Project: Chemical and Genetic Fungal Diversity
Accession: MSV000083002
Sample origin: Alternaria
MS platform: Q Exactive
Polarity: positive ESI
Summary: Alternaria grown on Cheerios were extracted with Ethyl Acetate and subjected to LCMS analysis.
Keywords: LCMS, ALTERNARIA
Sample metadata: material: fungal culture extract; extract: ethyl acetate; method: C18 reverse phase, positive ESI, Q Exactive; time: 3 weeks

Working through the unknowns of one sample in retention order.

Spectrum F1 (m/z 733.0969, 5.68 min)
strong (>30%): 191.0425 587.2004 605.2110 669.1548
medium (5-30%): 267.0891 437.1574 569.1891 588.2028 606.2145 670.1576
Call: Composition C21H28N8NaO16P2+; not identified further. This ion alone may not settle the call. Some main peaks are unassigned, so the spectrum may be mixed.

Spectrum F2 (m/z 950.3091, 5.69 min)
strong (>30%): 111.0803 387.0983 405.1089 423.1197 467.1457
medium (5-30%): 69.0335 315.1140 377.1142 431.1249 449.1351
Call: Fragments with one fitting formula: 111.0803 C7H11O+, 69.0335 C4H5O+.

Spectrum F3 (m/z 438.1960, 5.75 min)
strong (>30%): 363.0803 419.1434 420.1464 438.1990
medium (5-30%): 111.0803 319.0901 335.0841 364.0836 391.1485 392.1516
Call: Fragments with one fitting formula: 111.0803 C7H11O+.

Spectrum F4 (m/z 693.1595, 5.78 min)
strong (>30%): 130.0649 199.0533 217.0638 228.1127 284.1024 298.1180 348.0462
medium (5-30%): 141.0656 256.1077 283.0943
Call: C32H33N6O6S3+; most likely C32H32N6O6S3 as [M+H]+. No structure assigned. Class: Indoles and derivatives. (p = 0.79)

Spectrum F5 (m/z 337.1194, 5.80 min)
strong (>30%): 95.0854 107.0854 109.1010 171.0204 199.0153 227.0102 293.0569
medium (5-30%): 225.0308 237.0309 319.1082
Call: Losses from the precursor: H2O to 319.1082. C18H22ClO4+; most likely C18H21ClO4 as [M+H]+. No structure assigned. (p = 0.83)

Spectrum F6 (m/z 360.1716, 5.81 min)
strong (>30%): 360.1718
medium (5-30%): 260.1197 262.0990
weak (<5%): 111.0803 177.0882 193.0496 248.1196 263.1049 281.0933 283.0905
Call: Fragments with one fitting formula: 111.0803 C7H11O+.

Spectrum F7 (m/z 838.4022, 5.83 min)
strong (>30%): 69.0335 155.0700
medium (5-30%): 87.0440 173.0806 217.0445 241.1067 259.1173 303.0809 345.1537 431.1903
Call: Fragments: 155.0700 C8H11O3+, 69.0335 C4H5O+. C38H64NO19+; most likely C38H60O19 as [M+NH4]+. No structure assigned. (p = 0.72).
Ranked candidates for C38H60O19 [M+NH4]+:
- CCOC(=O)CC(C)OC(=O)CC(C)OC(=O)CC(C)OC(=O)CC(C)OC(=O)CC(C)OC(=O)CC(C)OC(=O)CC(C)OC(=O)CC(C)OC(=O)CC(C)O (in silico) 0.15
- something else 0.85

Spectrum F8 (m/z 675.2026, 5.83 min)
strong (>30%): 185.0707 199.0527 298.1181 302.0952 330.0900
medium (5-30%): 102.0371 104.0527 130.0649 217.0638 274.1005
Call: Fragments with one fitting formula: 130.0649 C9H8N+.

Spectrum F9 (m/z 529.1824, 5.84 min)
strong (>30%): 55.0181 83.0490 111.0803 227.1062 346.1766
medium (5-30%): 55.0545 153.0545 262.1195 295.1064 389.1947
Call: Fragments with one fitting formula: 153.0545 C8H9O3+, 111.0803 C7H11O+, 83.0490 C5H7O+, 55.0545 C4H7+, 55.0181 C3H3O+.

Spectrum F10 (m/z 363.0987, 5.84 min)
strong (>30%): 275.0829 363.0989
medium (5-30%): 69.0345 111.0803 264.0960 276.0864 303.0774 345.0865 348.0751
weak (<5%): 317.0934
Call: Losses from the precursor: C2H4O2 to 303.0774. Fragments with one fitting formula: 111.0803 C7H11O+.

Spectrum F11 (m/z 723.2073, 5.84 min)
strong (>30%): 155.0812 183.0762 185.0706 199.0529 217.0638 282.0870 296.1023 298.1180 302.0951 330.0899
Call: Fragments with one fitting formula: 155.0812 C7H11N2O2+.

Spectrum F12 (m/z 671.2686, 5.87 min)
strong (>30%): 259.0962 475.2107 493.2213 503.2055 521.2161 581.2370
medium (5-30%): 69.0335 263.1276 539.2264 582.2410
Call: Losses from the precursor: C5H8O4 to 539.2264. Fragment formulas: 581.2370 C32H37O10+, 521.2161 C30H33O8+, 503.2055 C30H31O7+, 493.2213 C29H33O7+, 475.2107 C29H31O6+, 259.0962 C15H15O4+. C35H43O13+; most likely C35H42O13 as [M+H]+. No structure assigned. (p = 0.83)

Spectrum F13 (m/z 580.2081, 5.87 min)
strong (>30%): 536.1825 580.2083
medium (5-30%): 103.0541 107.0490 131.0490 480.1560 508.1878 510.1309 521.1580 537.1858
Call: Fragments with one fitting formula: 107.0490 C7H7O+, 103.0541 C8H7+.

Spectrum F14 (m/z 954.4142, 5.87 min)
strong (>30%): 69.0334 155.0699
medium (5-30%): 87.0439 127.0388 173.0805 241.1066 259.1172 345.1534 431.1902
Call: Fragments with one fitting formula: 155.0699 C8H11O3+, 127.0388 C6H7O3+, 87.0439 C4H7O2+, 69.0334 C4H5O+.

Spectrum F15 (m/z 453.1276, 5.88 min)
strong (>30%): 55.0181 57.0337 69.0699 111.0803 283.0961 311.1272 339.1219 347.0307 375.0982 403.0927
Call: Fragments with one fitting formula: 111.0803 C7H11O+, 69.0699 C5H9+, 57.0337 C3H5O+, 55.0181 C3H3O+. Candidate ion formulas, none certain: C23H21N2O8+ 0.42.

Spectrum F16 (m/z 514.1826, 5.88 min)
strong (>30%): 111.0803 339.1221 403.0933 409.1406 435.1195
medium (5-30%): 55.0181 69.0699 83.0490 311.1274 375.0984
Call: Fragments with one fitting formula: 111.0803 C7H11O+, 83.0490 C5H7O+, 69.0699 C5H9+, 55.0181 C3H3O+. Candidate ion formulas, none certain: C28H29NNaO7+ 0.24.

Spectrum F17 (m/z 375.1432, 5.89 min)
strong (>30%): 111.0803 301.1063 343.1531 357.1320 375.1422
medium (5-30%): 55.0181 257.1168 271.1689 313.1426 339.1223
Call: Losses from the precursor: H2O to 357.1320, 2 H2O to 339.1223. Assigned ions: 301.1063 C17H17O5+, 111.0803 C7H11O+. C20H23O7+; most likely C20H22O7 as [M+H]+. No structure assigned. (p = 0.85)

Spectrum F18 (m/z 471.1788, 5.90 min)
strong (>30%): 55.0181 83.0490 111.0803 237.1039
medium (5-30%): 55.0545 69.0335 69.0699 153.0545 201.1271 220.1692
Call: Fragments with one fitting formula: 153.0545 C8H9O3+, 111.0803 C7H11O+, 83.0490 C5H7O+, 55.0545 C4H7+, 55.0181 C3H3O+.

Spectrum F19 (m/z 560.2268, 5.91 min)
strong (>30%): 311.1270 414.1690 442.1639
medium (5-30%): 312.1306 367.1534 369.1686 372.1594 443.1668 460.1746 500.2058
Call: Losses from the precursor: C2H4O2 to 500.2058, C6H10O4 to 414.1690.

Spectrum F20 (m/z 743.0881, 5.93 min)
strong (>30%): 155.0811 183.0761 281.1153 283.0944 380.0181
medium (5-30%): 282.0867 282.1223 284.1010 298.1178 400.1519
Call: Fragments with one fitting formula: 155.0811 C7H11N2O2+.

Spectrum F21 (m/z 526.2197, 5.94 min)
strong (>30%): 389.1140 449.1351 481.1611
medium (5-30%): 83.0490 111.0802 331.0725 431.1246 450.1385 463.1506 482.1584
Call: Losses from the precursor: C2H7N to 481.1611. Fragments with one fitting formula: 111.0802 C7H11O+, 83.0490 C5H7O+.

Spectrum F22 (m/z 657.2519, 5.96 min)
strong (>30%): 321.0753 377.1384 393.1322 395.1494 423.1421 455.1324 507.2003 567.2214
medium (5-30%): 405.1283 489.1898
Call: C34H41O13+; most likely C34H40O13 as [M+H]+. No structure assigned. (p = 0.85)

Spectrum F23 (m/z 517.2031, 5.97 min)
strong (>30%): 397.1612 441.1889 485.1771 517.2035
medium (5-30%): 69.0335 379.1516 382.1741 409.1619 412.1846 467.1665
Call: Losses from the precursor: CH4O to 485.1771. Peaks explained: 485.1771 C24H30NaO9+, 409.1619 C22H26NaO6+, 397.1612 C21H26NaO6+, 379.1516 C21H24NaO5+, 69.0335 C4H5O+. C25H34NaO10+; most likely C25H34O10 as [M+Na]+. No structure assigned. (p = 0.79)

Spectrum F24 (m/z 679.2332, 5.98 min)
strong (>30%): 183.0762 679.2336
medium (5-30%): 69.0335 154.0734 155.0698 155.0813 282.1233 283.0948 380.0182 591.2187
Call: C34H40NaO13+; most likely C34H40O13 as [M+Na]+. No structure assigned. This ion alone may not settle the call. (p = 0.74)

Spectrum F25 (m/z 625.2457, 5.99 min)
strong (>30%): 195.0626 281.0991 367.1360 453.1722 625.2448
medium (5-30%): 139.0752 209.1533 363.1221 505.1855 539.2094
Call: Fragment formulas: 453.1722 C20H30NaO10+, 367.1360 C16H24NaO8+, 281.0991 C12H18NaO6+, 209.1533 C13H21O2+, 195.0626 C8H12NaO4+, 139.0752 C8H11O2+. [M+Na]+ of C28H42O14; best candidate, uncertain: CC1CC(=O)OC(C)CC(=O)OC(C)CC(=O)OC(C)CC(=O)OC(C)CC(=O)OC(C)CC(=O)OC(C)CC(=O)O1. (p = 0.55).
Ranked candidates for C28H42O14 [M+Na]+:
- CC1CC(=O)OC(C)CC(=O)OC(C)CC(=O)OC(C)CC(=O)OC(C)CC(=O)OC(C)CC(=O)OC(C)CC(=O)O1 0.55
- CCC1OC(=O)C(CC)OC(=O)C(CC)OC(=O)C(CC)OC(=O)C(CC)OC(=O)C(CC)OC(=O)C(CC)OC1=O 0.06
- something else 0.39

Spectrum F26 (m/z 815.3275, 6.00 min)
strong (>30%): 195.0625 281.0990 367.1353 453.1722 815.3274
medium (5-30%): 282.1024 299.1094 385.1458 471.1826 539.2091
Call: Fragment formulas: 539.2091 C24H36NaO12+, 453.1722 C20H30NaO10+, 367.1353 C16H24NaO8+, 299.1094 C12H20NaO7+, 281.0990 C12H18NaO6+, 195.0625 C8H12NaO4+. Likely CC(O)CC(=O)OC(C)CC(=O)OC(C)CC(=O)OC(C)CC(=O)OC(C)CC(=O)OC(C)CC(=O)OC(C)CC(=O)OC(C)CC(=O)OC(C)CC(=O)O (C36H56O19, [M+Na]+). Class: Carboxylic acids and derivatives. (p = 0.78).
Ranked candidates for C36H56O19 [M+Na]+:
- CC(O)CC(=O)OC(C)CC(=O)OC(C)CC(=O)OC(C)CC(=O)OC(C)CC(=O)OC(C)CC(=O)OC(C)CC(=O)OC(C)CC(=O)OC(C)CC(=O)O 0.78
- something else 0.22

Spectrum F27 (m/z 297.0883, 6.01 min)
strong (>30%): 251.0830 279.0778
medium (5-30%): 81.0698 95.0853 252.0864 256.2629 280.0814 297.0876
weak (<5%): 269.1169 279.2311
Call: Losses from the precursor: H2O to 279.0778, CH2O2 to 251.0830. Fragments with one fitting formula: 95.0853 C7H11+, 81.0698 C6H9+. Candidate ion formulas, none certain: C14H18O5P+ 0.64; C19H14NaO2+ 0.21; C15H18ClO4+ 0.14. Top candidate: [M+H]+ of C14H17O5P.

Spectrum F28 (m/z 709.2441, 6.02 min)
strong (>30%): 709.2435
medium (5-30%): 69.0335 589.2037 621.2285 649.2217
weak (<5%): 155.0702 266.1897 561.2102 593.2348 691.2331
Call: Losses from the precursor: H2O to 691.2331, C2H4O2 to 649.2217. Best ion formula, uncertain: C35H42NaO14+. (p = 0.63).
Ranked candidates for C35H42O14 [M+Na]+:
- Taxinine M, C=C1C(O)CC(OC(C)=O)C2(COC(=O)c3ccccc3)C(OC(C)=O)C(OC(C)=O)C3(O)C4(C)OCC3(C)C(CC4=O)C(OC(C)=O)C12 0.15
- C=C1C(O)CC(OC(C)=O)C2(COC(=O)c3ccccc3)C(OC(C)=O)C(OC(C)=O)C3(O)C4(C)CC(=O)C(C(OC(C)=O)C12)C3(C)CO4 0.03
- something else 0.82

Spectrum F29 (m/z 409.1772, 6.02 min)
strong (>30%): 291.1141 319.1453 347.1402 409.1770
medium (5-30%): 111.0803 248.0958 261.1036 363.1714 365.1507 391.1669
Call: Losses from the precursor: H2O to 391.1669, CH2O2 to 363.1714. [M+H]+ of C22H29ClO5; a weak lead is CCC(C)C=CC1=CC2=C(Cl)C(=O)C(C)(O)C(CC(=O)C(C)C(C)O)C2=CO1 or something close to it. (p = 0.50).
Ranked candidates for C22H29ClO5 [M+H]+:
- CCC(C)C=CC1=CC2=C(Cl)C(=O)C(C)(O)C(CC(=O)C(C)C(C)O)C2=CO1 0.12
- something else 0.88

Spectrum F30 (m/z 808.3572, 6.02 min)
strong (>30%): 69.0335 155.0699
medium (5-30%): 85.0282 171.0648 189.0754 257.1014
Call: Fragments with one fitting formula: 155.0699 C8H11O3+, 85.0282 C4H5O2+, 69.0335 C4H5O+.

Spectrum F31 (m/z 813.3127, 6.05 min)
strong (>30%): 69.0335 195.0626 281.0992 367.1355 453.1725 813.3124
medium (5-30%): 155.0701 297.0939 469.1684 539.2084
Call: Fragments with one fitting formula: 155.0701 C8H11O3+, 69.0335 C4H5O+.

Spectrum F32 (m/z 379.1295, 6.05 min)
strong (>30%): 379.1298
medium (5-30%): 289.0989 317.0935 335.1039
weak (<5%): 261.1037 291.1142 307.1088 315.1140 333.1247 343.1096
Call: Reads as metal adduct ion. (p = 0.60)

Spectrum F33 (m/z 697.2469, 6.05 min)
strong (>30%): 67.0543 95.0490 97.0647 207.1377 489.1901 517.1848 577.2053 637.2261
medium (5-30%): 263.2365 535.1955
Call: Losses from the precursor: C2H4O2 to 637.2261, C6H10O5 to 535.1955, C6H12O6 to 517.1848. Fragments: 577.2053 C32H33O10+, 95.0490 C6H7O+. Best ion formula, uncertain: C36H41O14+. (p = 0.51)

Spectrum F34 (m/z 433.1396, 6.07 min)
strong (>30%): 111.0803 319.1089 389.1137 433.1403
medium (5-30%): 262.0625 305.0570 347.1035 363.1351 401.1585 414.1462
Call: Fragments with one fitting formula: 111.0803 C7H11O+.
